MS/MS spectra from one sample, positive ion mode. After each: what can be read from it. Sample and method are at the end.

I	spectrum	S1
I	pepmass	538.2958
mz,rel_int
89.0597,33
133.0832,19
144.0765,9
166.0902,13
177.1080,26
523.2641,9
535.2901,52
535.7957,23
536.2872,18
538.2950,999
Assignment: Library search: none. Formula: undetermined. Small ions: 144.0765 C5H10N3O2+, 89.0597 C4H9O2+. Commonly read as 89.0597 (polyethylene glycol unit), though other structures fit. tR 4.1 min.

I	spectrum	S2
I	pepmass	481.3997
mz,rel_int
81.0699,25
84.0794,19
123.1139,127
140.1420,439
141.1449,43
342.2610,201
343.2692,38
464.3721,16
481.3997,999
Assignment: Ion formula C28H53N2O4+; adduct and structure open. This scan alone may not settle the call. tR 4.2 min.

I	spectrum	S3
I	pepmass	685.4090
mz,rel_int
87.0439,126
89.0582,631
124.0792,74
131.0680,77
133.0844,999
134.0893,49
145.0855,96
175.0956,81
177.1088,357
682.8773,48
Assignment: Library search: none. Formula: undetermined. Small ions: 145.0855 C7H13O3+, 87.0439 C4H7O2+. tR 4.3 min.

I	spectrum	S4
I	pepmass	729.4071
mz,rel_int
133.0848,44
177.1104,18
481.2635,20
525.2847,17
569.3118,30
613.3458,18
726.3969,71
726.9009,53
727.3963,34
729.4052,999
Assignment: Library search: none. Formula: undetermined. tR 4.3 min.

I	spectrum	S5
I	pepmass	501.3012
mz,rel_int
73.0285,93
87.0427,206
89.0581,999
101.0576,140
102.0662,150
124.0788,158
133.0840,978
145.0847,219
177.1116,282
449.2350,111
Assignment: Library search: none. Formula: undetermined. Small ions: 102.0662 C3H8N3O+, 73.0285 C3H5O2+. tR 4.3 min.

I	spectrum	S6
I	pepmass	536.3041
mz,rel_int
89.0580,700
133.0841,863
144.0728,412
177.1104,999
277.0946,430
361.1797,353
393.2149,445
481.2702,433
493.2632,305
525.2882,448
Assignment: Ion formula probably C23H47NNaO11+. Another ion of the same compound would help confirm this. tR 4.4 min.

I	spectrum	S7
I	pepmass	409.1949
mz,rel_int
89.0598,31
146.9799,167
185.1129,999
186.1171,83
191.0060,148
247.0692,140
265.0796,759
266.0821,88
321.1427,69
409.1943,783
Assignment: Ion formula probably C16H35NaO8P+. Another ion of the same compound would help confirm this. tR 4.5 min.

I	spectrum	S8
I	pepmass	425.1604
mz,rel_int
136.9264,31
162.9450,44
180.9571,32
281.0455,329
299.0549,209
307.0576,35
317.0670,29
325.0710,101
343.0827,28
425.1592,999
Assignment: Likely metal adduct ion. (p = 0.51). tR 4.5 min.

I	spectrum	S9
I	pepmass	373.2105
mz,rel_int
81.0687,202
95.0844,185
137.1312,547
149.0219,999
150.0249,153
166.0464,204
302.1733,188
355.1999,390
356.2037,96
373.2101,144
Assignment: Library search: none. Formula: undetermined. Losses from the precursor: H2O to 355.1999. tR 4.8 min.

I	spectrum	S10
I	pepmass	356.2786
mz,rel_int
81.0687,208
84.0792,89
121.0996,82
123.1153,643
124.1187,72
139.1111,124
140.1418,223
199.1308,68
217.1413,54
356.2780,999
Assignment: Ion formula probably C20H38NO4+. This scan alone may not settle the call. tR 4.9 min.

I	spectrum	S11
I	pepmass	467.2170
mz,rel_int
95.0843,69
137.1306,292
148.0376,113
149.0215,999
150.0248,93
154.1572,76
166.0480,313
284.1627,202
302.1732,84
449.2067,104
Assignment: Ion formula probably C26H31N2O6+. Another ion of the same compound would help confirm this. Some main peaks are unassigned, so the spectrum may be mixed. tR 4.9 min.

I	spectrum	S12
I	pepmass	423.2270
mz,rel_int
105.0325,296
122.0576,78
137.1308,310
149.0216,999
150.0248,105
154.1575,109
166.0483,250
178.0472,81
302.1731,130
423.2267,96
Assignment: Ion formula probably C25H31N2O4+. This scan alone may not settle the call. Some main peaks are unassigned, so the spectrum may be mixed. tR 5.3 min.

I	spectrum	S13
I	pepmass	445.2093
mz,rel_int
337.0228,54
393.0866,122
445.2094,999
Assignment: Ion formula C25H30N2NaO4+; adduct and structure open. Another ion of the same compound would help confirm this. tR 5.3 min.

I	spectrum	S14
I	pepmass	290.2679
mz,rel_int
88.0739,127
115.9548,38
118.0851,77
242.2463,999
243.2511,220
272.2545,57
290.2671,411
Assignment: Ion formula probably C16H36NO3+. This scan alone may not settle the call. tR 5.4 min.

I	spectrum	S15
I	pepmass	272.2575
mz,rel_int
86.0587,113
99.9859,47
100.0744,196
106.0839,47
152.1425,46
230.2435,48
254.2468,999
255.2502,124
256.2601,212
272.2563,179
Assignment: Ion formula probably C16H34NO2+. This scan alone may not settle the call. (p = 0.86). tR 5.5 min.
Peaks: 254.2468: C16H32NO+ (loss of H2O); 272.2563: C16H34NO2+ (precursor)

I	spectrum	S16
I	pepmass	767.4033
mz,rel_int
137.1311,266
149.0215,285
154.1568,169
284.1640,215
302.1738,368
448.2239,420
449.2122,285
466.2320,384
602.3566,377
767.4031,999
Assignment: Ion C44H55N4O8+, likely [M+H]+ of C44H54N4O8; structure open. (p = 0.81). tR 5.7 min.
Peaks: 284.1640: C18H22NO2+; 302.1738: C18H24NO3+; 449.2122: C31H29O3+; 466.2320: C26H32N3O5+; 602.3566: C36H48N3O5+; 767.4031: C44H55N4O8+ (precursor)

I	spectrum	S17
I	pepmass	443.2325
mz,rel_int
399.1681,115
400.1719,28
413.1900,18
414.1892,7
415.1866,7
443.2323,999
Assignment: Ion formula C28H31N2O3+; adduct and structure open. This scan alone may not settle the call. tR 5.8 min.

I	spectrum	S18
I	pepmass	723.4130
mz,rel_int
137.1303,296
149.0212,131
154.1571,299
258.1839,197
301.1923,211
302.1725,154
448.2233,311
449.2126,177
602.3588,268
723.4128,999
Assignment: Ion C43H55N4O6+, likely [M+H]+ of C43H54N4O6; structure open. (p = 0.79). tR 6.1 min.
Peaks: 258.1839: C15H22N4+•; 448.2233: C26H30N3O4+; 602.3588: C36H48N3O5+; 723.4128: C43H55N4O6+ (precursor)

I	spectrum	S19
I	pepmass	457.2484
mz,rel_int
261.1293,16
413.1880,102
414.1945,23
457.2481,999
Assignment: Ion formula C29H33N2O3+; adduct and structure open. This scan alone may not settle the call. tR 6.2 min.

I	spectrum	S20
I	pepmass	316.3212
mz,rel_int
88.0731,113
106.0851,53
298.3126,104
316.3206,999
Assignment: Ion formula C19H42NO2+; adduct and structure open. tR 6.3 min.

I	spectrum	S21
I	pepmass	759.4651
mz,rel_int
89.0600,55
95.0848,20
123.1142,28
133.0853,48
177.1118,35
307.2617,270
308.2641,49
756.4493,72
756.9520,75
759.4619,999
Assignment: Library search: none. Tentative formulas, best first: C41H68NaO11+, score 0.19. Small ions: 133.0853 C6H13O3+, 95.0848 C7H11+, 89.0600 C4H9O2+. Commonly read as 133.0853 (polyethylene glycol unit), 89.0600 (polyethylene glycol unit), though other structures fit. tR 6.6 min.

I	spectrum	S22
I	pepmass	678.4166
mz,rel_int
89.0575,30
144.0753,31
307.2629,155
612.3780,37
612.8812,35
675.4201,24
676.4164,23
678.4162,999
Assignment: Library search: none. Tentative formulas, best first: C44H56NO5+, score 0.09. tR 6.8 min.

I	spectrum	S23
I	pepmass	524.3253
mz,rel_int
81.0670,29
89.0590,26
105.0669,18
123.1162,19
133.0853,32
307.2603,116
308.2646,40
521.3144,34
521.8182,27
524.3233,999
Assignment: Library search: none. Formula: undetermined. Small ions: 123.1162 C9H15+, 89.0590 C4H9O2+. Commonly read as 89.0590 (polyethylene glycol unit), though other structures fit. tR 6.8 min.

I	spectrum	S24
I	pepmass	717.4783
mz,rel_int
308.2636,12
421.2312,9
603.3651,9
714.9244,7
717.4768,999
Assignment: Ion formula probably C44H66N2O4P+. This scan alone may not settle the call. tR 6.9 min.

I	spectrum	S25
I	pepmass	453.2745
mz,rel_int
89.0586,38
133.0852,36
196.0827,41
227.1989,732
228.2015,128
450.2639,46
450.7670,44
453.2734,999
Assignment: Ion formula probably C27H37N2O4+. This scan alone may not settle the call. tR 7.0 min.

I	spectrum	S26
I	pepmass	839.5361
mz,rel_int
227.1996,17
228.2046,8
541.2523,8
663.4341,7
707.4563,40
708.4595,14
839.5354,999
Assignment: [M+Na]+ of C40H80O16; a weak lead is CCCCCCCCCCCC(=O)OCCOCCOCCOCCOCCOCCOCCOCCOCCOCCOCCOCCOCCOCCO or something close to it. (p = 0.53). tR 7.0 min.
Peaks: 227.1996: C14H27O2+; 707.4563: C34H68NaO13+; 839.5354: C40H80NaO16+ (precursor)

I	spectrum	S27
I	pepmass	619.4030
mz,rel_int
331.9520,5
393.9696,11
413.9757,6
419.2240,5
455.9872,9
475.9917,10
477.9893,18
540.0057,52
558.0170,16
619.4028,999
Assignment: Ion formula probably C30H60NaO11+. tR 7.0 min.

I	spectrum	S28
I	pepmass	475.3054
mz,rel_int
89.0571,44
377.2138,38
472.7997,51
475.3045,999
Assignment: Ion formula probably C28H43O6+. tR 7.6 min.

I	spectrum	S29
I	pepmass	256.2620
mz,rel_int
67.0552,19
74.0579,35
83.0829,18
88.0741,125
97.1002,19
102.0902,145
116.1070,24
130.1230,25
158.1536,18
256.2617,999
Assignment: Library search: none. Formula: undetermined. Small ions: 158.1536 C9H20NO+, 130.1230 C7H16NO+, 116.1070 C6H14NO+. tR 7.9 min.

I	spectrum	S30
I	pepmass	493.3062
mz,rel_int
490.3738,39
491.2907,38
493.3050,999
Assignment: Ion formula probably C30H41N2O4+. This scan alone may not settle the call. tR 8.0 min.

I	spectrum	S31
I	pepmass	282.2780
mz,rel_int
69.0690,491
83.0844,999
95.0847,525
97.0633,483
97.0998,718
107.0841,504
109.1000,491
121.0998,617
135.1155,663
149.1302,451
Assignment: Ion formula C18H36NO+; adduct and structure open. This scan alone may not settle the call. tR 8.0 min.

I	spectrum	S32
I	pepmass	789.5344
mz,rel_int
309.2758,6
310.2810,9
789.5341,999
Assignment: Ion formula C40H78NaO13+; adduct and structure open. Another ion of the same compound would help confirm this. tR 8.4 min.

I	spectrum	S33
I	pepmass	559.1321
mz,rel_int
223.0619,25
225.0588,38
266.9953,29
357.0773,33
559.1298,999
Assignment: Likely siloxane background ion. This scan alone may not settle the call. (p = 0.93). tR 8.4 min.

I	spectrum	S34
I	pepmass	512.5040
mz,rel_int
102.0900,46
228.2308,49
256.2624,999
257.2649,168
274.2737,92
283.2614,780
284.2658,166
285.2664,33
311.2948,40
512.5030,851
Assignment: Ion formula C32H66NO3+; adduct and structure open. tR 9.2 min.

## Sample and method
Source given for the study: Marine Sediment
Mass spectrometer: impact
Sample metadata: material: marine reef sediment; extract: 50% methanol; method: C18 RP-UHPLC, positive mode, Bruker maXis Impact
Project: SEED Sediment Samples Dec 2018
Accession: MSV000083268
